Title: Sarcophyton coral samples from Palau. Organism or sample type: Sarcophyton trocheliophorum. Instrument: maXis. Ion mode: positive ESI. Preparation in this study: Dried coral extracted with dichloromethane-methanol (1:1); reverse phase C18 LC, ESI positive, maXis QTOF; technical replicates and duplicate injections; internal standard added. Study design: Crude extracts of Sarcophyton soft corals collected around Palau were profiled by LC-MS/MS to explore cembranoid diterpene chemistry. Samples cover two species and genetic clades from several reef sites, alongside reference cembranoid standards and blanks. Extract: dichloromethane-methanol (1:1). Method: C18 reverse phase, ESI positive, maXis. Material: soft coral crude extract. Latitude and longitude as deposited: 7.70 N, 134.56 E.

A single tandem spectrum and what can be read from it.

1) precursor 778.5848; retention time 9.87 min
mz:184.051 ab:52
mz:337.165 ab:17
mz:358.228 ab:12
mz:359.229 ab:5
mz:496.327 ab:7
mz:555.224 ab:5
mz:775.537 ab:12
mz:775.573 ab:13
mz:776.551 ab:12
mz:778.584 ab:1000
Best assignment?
Tentative composition C43H81NNaO9+. This ion alone may not settle the call.
